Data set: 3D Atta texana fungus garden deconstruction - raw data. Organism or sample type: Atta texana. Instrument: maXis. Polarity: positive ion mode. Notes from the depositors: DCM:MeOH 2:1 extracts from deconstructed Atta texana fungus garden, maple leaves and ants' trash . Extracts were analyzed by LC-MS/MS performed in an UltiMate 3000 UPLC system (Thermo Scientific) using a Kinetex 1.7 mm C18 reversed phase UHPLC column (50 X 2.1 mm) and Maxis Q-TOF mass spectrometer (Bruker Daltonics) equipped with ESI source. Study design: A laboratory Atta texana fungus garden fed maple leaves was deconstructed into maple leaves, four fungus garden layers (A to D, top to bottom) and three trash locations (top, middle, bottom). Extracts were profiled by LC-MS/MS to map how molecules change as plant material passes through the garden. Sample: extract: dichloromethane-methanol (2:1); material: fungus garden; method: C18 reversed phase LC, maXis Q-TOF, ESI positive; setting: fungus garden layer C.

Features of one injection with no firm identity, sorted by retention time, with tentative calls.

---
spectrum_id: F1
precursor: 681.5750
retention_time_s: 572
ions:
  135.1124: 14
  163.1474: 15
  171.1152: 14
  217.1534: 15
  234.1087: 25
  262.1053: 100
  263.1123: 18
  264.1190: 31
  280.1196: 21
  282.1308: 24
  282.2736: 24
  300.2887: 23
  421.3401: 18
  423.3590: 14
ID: By mass alone: 163.1474 C12H19+, 135.1124 C5H15N2O2+. No confident formula. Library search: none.

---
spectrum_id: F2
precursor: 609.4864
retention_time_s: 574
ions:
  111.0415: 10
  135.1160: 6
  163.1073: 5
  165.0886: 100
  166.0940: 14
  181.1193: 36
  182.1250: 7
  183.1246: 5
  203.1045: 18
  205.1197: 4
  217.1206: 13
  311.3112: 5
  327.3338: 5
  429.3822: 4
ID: Tentative composition C40H65O4+. This scan alone may not settle the call. Some main peaks are unassigned, so the spectrum may be mixed.

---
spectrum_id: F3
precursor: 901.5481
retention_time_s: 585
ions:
  520.2401: 15  # C38H32O2+•
  533.2568: 29  # C33H33N4O3+
  534.2474: 11  # C31H36NO7+
  591.2485: 17  # C36H35N2O6+
  592.2679: 28  # C37H38NO6+
  593.2776: 100  # C35H37N4O5+
  594.2805: 41
  627.2825: 13
  869.5340: 19
  870.5429: 12
  883.5328: 17  # C55H71N4O6+
  885.5603: 41
  886.5495: 15
  901.5480: 40  # precursor
ID: Tentative composition C55H73N4O7+. Another ion of the same compound would help confirm this.

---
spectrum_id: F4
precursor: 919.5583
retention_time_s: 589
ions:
  355.0722: 10  # C21H11N2O4+
  591.2665: 38  # C33H39N2O8+
  592.2665: 19
  593.2755: 14  # C35H37N4O5+
  594.2711: 14  # C36H38N2O6+•
  607.2614: 14
  609.2576: 20  # C36H37N2O7+
  641.2686: 14
  691.3115: 100  # C40H43N4O7+
  692.3141: 37
  701.3420: 11  # C43H47N3O6+•
  744.3480: 12
  917.5516: 23
  919.5659: 31  # precursor
ID: Tentative composition C55H75N4O8+. This scan alone may not settle the call.

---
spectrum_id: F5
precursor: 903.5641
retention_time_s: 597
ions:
  519.2393: 9
  520.2479: 22  # C34H34NO4+
  521.2551: 7
  548.2768: 11
  549.2468: 8
  591.2592: 100  # C35H35N4O5+
  592.2652: 39
  593.2740: 30  # C35H37N4O5+
  594.2765: 8
  608.2606: 18  # C37H38NO7+
  609.2695: 50  # C35H37N4O6+
  610.2720: 17
  885.5513: 12  # C55H73N4O6+
  903.5649: 43  # precursor
ID: C55H75N4O7+; most likely C55H74N4O7 as [M+H]+. No structure assigned. Likely class: Tetrapyrroles and derivatives.

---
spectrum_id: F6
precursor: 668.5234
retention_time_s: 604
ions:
  163.1115: 43  # C11H15O+
  195.0977: 12
  313.1815: 22  # C23H23N+•
  339.1602: 26  # C21H23O4+
  539.3747: 15  # C34H51O5+
  577.4695: 19  # C35H63NO5+•
  579.4649: 24  # C38H61NO3+•
  587.4479: 15  # C40H59O3+
  605.4566: 100  # C40H61O4+
  606.4573: 39
  607.4672: 15
  608.4639: 13
  623.4705: 47
  624.4663: 20
ID: Tentative composition C42H70NO5+.

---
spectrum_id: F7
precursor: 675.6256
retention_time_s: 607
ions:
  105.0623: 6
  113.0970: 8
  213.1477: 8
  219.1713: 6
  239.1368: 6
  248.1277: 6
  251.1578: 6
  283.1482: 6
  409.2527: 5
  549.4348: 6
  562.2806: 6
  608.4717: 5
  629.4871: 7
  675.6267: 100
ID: Tentative composition C42H84NaO4+. Another ion of the same compound would help confirm this.

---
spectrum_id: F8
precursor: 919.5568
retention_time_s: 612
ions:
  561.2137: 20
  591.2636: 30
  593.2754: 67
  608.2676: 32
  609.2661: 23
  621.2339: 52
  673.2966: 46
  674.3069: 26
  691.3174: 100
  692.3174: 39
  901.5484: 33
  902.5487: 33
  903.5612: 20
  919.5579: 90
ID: Losses from the precursor: H2O to 901.5484. No confident formula. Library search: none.

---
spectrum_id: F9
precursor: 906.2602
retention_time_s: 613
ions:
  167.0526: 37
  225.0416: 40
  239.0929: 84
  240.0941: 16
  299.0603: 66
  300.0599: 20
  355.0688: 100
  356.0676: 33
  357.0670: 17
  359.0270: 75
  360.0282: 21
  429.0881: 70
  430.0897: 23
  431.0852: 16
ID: Likely siloxane background ion.

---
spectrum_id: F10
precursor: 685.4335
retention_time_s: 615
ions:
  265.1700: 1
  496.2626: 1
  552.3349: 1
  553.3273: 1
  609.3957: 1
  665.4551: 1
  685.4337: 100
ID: Tentative composition C42H63NaO4P+. Another ion of the same compound would help confirm this.

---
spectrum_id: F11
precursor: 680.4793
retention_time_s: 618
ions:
  437.3405: 18
  439.2008: 38  # C26H32O4P+
  440.2096: 6
  495.2641: 100  # C30H40O4P+
  496.2662: 36
  497.2718: 7
  551.3260: 87  # C34H48O4P+
  552.3256: 30  # C33H47NO4P+
  553.3358: 6
  607.3893: 57  # C38H56O4P+
  608.3928: 23
  609.4030: 5  # C38H58O4P+
  663.4497: 16  # C42H64O4P+
  664.4583: 7
ID: Tentative composition C42H67NO4P+.

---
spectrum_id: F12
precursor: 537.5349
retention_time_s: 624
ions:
  281.2948: 16  # C18H37N2+
  282.2776: 100  # C18H36NO+
  283.2807: 21
  284.2820: 2
  299.3049: 14  # C18H39N2O+
  300.3087: 3
ID: Tentatively N-[2-(hexadecanoylamino)ethyl]hexadecanamide, CCCCCCCCCCCCCCCC(=O)NCCNC(=O)CCCCCCCCCCCCCCC or a related isomer (C34H68N2O2, [M+H]+). Likely class: Fatty Acyls.
Structure candidates for C34H68N2O2 [M+H]+, most likely first: N-[2-(hexadecanoylamino)ethyl]hexadecanamide, CCCCCCCCCCCCCCCC(=O)NCCNC(=O)CCCCCCCCCCCCCCC (68%) | none of these (32%)

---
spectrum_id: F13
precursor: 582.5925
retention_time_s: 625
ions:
  254.2468: 2
  281.2926: 22
  282.2775: 100  # C18H36NO+
  283.2804: 15
  284.2824: 3
  299.3041: 40  # C18H39N2O+
  300.3090: 8
  537.5380: 5
  538.5384: 3
ID: Likely N-[2-(hexadecanoylamino)ethyl]octadecanamide, CCCCCCCCCCCCCCCCCC(=O)NCCNC(=O)CCCCCCCCCCCCCCC or a close isomer (C36H72N2O2, [M+NH4]+).
Structure candidates for C36H72N2O2 [M+NH4]+, most likely first: N-[2-(hexadecanoylamino)ethyl]octadecanamide, CCCCCCCCCCCCCCCCCC(=O)NCCNC(=O)CCCCCCCCCCCCCCC (71%) | none of these (29%)

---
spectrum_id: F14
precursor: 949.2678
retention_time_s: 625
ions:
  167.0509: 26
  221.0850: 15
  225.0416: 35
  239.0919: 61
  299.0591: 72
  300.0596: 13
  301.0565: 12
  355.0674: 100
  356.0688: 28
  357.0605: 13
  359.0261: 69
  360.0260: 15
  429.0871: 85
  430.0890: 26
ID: Likely siloxane background ion.

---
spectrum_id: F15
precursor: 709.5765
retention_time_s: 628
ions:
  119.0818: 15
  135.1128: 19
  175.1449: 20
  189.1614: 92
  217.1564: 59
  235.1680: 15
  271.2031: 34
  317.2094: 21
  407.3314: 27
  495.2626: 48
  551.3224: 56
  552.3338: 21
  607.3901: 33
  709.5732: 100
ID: C46H77O5+; most likely C46H76O5 as [M+H]+. No structure assigned. Some main peaks are unassigned, so the spectrum may be mixed.
